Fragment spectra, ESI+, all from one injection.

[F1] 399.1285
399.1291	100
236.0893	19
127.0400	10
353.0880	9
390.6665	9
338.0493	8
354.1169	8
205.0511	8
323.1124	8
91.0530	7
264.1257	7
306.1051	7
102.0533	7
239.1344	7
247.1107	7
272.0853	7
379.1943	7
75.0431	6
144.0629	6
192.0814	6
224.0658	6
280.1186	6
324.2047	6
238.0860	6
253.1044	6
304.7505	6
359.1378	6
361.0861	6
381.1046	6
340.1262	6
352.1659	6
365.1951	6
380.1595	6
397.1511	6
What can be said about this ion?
[M+Na]+ of C17H20N4O6, probably Riboflavin, Cc1cc2nc3c(=O)[nH]c(=O)nc-3n(CC(O)C(O)C(O)CO)c2cc1C. Class: Pteridines and derivatives. Another ion of the same compound would help confirm this. (p = 0.89). Retention time: 230 s.
Peak assignments: m/z 399.1291 C17H20N4NaO6+ (precursor); m/z 359.1378 C17H19N4O5+ (HNaO lost); m/z 353.0880 C15H14N4NaO5+ (C2H6O lost); m/z 340.1262 C16H19N3NaO4+ (CHNO2 lost); m/z 306.1051 C12H17N3NaO5+ (C5H3NO lost); m/z 280.1186 C14H18NO5+; m/z 272.0853 C8H15N3NaO6+; m/z 264.1257 C15H17N2NaO+•; m/z 192.0814 C14H10N+; m/z 144.0629 C4H11NNaO3+; m/z 127.0400 C6H7O3+

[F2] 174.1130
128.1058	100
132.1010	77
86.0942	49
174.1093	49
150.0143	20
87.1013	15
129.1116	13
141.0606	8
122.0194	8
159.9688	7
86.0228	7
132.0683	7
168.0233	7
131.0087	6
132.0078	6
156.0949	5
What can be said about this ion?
Ion formula probably C8H16NO3+. This scan alone may not settle the call. Retention time: 224 s.

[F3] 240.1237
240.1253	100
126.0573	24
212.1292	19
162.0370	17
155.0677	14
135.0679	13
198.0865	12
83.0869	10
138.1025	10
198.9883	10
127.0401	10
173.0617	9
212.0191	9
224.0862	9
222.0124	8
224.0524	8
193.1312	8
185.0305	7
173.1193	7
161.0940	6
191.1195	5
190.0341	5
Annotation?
Ion formula probably C12H18NO4+. This scan alone may not settle the call. Retention time: 239 s.

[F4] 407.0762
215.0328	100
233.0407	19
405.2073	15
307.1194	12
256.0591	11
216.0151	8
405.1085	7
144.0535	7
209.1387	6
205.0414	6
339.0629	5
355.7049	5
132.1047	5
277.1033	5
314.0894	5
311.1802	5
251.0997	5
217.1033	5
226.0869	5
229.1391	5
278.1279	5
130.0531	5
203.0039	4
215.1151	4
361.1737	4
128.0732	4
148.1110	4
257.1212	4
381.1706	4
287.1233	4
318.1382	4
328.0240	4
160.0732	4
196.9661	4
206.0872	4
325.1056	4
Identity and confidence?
Ion formula probably C20H16NaO8+. This scan alone may not settle the call. (p = 0.60). Retention time: 221 s.
Peak assignments: m/z 256.0591 C11H12O7+•

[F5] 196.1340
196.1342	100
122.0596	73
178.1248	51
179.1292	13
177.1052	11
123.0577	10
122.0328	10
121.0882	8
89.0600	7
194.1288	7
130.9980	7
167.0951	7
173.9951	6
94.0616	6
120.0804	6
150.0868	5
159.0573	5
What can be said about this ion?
Ion formula C11H18NO2+; adduct and structure open. This scan alone may not settle the call. Retention time: 230 s.

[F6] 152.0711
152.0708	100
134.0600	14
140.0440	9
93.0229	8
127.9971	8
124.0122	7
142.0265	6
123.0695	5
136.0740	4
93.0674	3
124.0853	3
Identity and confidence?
C8H10NO2+; most likely C8H9NO2 as [M+H]+. No structure assigned. Retention time: 228 s.

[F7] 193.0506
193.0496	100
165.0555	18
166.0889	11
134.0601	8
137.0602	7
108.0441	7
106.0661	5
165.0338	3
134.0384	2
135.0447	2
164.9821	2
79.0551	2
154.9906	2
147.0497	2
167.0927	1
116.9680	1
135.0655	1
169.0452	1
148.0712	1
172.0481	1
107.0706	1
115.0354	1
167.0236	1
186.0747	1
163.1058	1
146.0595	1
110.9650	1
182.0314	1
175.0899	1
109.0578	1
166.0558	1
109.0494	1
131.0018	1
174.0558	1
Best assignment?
Ion formula probably C10H9O4+. This scan alone may not settle the call. Retention time: 218 s.

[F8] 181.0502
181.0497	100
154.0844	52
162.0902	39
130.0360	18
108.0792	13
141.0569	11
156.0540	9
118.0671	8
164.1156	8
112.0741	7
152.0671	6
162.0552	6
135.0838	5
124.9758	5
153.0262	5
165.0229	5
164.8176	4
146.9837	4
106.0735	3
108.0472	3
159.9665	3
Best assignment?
Ion formula probably C9H9O4+. This scan alone may not settle the call. Retention time: 251 s.

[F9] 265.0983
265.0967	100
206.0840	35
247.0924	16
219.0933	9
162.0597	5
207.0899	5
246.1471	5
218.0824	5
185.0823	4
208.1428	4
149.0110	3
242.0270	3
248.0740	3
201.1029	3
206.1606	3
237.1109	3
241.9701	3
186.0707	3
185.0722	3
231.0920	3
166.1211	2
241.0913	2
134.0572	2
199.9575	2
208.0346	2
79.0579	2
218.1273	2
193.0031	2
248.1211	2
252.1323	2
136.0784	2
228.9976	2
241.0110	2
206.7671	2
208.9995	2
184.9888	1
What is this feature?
C16H13N2O2+; most likely C16H12N2O2 as [M+H]+. No structure assigned. (p = 0.86). Retention time: 262 s.
Ranked candidates for C16H12N2O2 [M+H]+: 47% Perlolyrine, OCc1ccc(-c2nccc3c2[nH]c2ccccc23)o1; 9% OCc1ccc(-c2nccc3[nH]c4ccccc4c23)o1; 44% other
Peak assignments: m/z 265.0967 C16H13N2O2+ (precursor); m/z 219.0933 C15H11N2+ (CH2O2 lost); m/z 206.0840 C14H10N2+•; m/z 185.0722 C11H9N2O+ (C5H4O lost)

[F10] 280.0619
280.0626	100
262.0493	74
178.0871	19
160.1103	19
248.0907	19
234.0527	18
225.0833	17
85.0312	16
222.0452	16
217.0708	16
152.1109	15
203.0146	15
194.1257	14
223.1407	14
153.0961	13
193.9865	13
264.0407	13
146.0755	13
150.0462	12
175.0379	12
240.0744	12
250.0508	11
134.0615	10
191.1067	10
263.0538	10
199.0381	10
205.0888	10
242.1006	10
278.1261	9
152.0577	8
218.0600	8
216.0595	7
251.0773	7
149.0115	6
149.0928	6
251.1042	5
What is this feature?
Ion formula probably C11H15NNaO4S+. Another ion of the same compound would help confirm this. (p = 0.76). Retention time: 254 s.
Peak assignments: m/z 280.0626 C11H15NNaO4S+ (precursor); m/z 262.0493 C11H13NNaO3S+ (H2O lost); m/z 250.0508 C10H13NNaO3S+ (CH2O lost); m/z 248.0907 C11H15NNaO4+ (S lost); m/z 218.0600 C10H13NNaOS+ (CH2O3 lost); m/z 217.0708 C10H12NNaO3+•; m/z 203.0146 C9H8NaO2S+ (C2H7NO2 lost); m/z 178.0871 C10H12NO2+; m/z 160.1103 C9H15NNa+; m/z 149.0928 C8H14NaO+; m/z 134.0615 C8H8NO+

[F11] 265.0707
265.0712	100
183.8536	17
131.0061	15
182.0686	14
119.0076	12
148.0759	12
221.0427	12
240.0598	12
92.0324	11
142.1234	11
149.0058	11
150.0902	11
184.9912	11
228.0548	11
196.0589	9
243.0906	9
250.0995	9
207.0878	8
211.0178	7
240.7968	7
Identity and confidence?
Ion formula C12H10N4NaO2+; adduct and structure open. Another ion of the same compound would help confirm this. Retention time: 267 s.

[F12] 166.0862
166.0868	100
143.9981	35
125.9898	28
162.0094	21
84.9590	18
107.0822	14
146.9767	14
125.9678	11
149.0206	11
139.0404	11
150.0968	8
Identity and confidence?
Ion formula probably C9H12NO2+. Much of the strong signal is not assigned to this ion. Retention time: 273 s.

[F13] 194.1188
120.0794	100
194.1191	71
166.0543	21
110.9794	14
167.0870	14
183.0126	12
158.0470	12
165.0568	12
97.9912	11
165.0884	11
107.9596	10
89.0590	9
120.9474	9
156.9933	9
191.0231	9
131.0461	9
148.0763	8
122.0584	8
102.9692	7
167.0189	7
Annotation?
Ion formula C11H16NO2+; adduct and structure open. This scan alone may not settle the call. Retention time: 228 s.

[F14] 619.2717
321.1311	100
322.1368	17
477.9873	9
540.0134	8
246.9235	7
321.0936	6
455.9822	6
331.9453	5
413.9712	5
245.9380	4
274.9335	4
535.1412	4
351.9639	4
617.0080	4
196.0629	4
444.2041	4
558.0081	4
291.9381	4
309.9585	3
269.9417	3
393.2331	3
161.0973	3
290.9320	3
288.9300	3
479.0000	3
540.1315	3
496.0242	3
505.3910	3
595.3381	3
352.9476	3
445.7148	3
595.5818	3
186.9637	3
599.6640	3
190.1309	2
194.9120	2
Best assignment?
Ion formula probably C30H44NaO12+. (p = 0.57). Retention time: 262 s.
Peak assignments: m/z 321.1311 C15H22NaO6+

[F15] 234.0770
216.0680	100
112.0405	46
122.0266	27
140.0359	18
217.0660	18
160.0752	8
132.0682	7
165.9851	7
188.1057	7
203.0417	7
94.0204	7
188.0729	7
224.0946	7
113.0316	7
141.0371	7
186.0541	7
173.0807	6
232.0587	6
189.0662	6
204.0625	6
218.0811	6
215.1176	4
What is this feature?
Ion formula probably C12H12NO4+. This scan alone may not settle the call. Retention time: 249 s.

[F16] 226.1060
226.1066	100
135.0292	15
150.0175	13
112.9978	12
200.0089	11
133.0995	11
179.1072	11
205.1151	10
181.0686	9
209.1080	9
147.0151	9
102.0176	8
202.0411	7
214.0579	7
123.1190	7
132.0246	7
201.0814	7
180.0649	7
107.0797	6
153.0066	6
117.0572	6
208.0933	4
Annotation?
Ion formula probably C11H16NO4+. This scan alone may not settle the call. Retention time: 239 s.

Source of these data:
Organism: Mus musculus
Instrument: maXis
Material: liver
Treatment: poly I:C, no Streptococcus
Dataset: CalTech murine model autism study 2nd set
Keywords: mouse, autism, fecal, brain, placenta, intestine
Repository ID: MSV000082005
